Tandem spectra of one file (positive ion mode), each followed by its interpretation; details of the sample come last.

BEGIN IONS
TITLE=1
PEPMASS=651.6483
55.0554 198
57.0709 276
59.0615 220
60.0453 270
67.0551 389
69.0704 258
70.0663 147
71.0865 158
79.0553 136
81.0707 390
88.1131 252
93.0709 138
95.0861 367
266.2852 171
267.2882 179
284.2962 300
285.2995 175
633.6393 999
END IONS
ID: Best ion formula, uncertain: C42H84NO3+. The selected precursor is its M+1 isotope peak. Confidence 0.85. The spectrum may be mixed. RT 8.0 min. Collision energy 40.

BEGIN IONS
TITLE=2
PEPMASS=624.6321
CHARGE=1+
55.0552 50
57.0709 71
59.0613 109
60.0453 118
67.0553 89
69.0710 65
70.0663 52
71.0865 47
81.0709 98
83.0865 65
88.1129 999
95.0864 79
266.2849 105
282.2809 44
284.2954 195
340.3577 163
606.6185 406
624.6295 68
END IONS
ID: Low-mass fragments fit 95.0864 C7H11+, 88.1129 C5H14N+, 83.0865 C6H11+. No confident formula. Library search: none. RT 8.0 min. Collision energy 40.

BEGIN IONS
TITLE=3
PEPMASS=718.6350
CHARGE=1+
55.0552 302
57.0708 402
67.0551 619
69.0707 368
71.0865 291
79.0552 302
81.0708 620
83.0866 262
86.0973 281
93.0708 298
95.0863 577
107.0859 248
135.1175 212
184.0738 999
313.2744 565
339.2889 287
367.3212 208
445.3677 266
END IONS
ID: Low-mass fragments fit 135.1175 C10H15+, 107.0859 C8H11+, 95.0863 C7H11+, 93.0708 C7H9+, 86.0973 C5H12N+, 81.0708 C6H9+, 79.0552 C6H7+, 69.0707 C5H9+, 67.0551 C5H7+. No confident formula. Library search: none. RT 8.0 min. Collision energy 40.

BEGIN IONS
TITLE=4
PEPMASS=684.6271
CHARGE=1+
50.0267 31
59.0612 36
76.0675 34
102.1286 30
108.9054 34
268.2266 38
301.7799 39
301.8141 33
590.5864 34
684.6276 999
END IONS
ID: Ion formula C43H83NNaO3+; adduct and structure open. Another ion of the same compound would help confirm this. RT 8.1 min. Collision energy 40.

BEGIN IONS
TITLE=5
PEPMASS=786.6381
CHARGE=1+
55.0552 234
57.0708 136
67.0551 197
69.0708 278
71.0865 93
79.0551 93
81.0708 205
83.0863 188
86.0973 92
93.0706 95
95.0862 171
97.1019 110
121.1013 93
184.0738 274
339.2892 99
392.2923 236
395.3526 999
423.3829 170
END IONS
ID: Ion formula C45H89NO7P+; adduct and structure open. Confidence 0.97. RT 8.1 min. Collision energy 40.
Peak formulas, by exact mass: 55.0552 C4H7+; 57.0708 C4H9+; 67.0551 C5H7+; 69.0708 C5H9+; 71.0865 C5H11+; 79.0551 C6H7+; 81.0708 C6H9+; 83.0863 C6H11+; 86.0973 C5H12N+; 93.0706 C7H9+; 95.0862 C7H11+; 97.1019 C7H13+; 121.1013 C9H13+; 184.0738 C5H15NO4P+

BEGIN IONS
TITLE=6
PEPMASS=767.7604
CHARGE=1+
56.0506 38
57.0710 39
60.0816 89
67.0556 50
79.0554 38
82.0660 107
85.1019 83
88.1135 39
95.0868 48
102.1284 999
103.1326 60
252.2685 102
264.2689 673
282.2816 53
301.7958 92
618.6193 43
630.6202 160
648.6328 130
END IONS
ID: Low-mass fragments fit 102.1284 C6H16N+, 85.1019 C6H13+, 82.0660 C5H8N+, 60.0816 C3H10N+. No confident formula. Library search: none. RT 8.1 min. Collision energy 40.

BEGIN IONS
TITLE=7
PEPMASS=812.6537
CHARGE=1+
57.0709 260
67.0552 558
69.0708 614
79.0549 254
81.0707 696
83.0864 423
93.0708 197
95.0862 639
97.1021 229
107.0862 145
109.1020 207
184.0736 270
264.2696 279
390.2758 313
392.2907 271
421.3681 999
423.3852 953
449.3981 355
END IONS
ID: Best ion formula, uncertain: C47H91NO7P+. Confidence 0.77. RT 8.1 min. Collision energy 40.
Peak formulas, by exact mass: 57.0709 C4H9+; 67.0552 C5H7+; 69.0708 C5H9+; 79.0549 C6H7+; 81.0707 C6H9+; 83.0864 C6H11+; 93.0708 C7H9+; 95.0862 C7H11+; 97.1021 C7H13+; 107.0862 C8H11+; 109.1020 C8H13+; 184.0736 C5H15NO4P+; 264.2696 C18H34N+; 423.3852 C27H51O3+

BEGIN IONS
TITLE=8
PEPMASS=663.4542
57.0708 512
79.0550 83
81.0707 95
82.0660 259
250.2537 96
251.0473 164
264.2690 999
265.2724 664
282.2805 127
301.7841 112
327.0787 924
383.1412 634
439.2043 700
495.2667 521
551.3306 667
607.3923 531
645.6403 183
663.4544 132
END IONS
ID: Low-mass fragments fit 82.0660 C5H8N+, 81.0707 C6H9+, 79.0550 C6H7+. No confident formula. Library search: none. The spectrum may be mixed. RT 8.1 min. Collision energy 40.

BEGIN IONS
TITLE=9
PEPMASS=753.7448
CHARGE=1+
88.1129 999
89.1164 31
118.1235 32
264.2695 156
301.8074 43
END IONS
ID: Candidate ion formulas, none certain: C47H97N2O4+ 0.66. If C47H97N2O4+: assigned ions: 264.2695 C18H34N+, 88.1129 C5H14N+. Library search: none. RT 8.1 min. Collision energy 40.

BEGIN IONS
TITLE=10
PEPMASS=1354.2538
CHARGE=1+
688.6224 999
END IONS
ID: Best ion formula, uncertain: C84H166N2NaO8+. Another ion of the same compound would help confirm this. Much of the strong signal is not assigned to this ion. RT 8.1 min. Collision energy 40.

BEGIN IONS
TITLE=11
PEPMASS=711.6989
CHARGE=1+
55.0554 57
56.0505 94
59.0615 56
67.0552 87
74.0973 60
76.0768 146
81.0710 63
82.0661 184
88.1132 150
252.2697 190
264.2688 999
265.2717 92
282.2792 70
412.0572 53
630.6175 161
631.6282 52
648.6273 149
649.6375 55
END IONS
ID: Low-mass fragments fit 82.0661 C5H8N+, 74.0973 C4H12N+. No confident formula. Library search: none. RT 8.1 min. Collision energy 40.

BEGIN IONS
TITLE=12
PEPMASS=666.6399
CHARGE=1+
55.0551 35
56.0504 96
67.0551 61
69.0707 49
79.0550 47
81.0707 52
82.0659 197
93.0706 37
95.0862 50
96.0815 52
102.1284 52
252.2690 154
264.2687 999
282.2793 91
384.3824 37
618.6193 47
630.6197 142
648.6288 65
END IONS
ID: Ion formula C42H84NO4+; adduct and structure open. RT 8.2 min. Collision energy 40.

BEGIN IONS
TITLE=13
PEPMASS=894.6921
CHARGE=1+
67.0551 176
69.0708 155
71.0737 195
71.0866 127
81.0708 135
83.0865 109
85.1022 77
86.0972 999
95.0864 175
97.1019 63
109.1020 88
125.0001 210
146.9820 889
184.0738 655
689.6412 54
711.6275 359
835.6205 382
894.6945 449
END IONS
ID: Likely formula C50H98NO8P ([M+Na]+, ion C50H98NNaO8P+). Likely class: Glycerophospholipids. Confidence 0.79. RT 8.2 min. Collision energy 40.
Peak formulas, by exact mass: 67.0551 C5H7+; 69.0708 C5H9+; 71.0866 C5H11+; 81.0708 C6H9+; 83.0865 C6H11+; 85.1022 C6H13+; 86.0972 C5H12N+; 95.0864 C7H11+; 97.1019 C7H13+; 109.1020 C8H13+; 146.9820 C2H5NaO4P+; 894.6945 C50H98NNaO8P+ (precursor)

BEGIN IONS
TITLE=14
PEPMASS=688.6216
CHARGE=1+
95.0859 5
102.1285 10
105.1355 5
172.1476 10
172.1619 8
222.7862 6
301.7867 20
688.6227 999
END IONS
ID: Ion formula C42H83NNaO4+; adduct and structure open. Another ion of the same compound would help confirm this. RT 8.2 min. Collision energy 40.

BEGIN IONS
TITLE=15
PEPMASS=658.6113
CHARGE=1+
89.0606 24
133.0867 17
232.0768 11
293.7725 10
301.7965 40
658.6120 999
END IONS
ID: Ion formula C41H81NNaO3+; adduct and structure open. Another ion of the same compound would help confirm this. RT 8.2 min. Collision energy 40.

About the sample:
Organism or sample type: Homo sapiens; Rickettsia parkeri
Acquired on: Thermo Q Exactive HF hybrid Orbitrap
Strain: A549
Time: 4 days
Material: A549 cells
Treatment: Rickettsia parkeri infection
Dataset: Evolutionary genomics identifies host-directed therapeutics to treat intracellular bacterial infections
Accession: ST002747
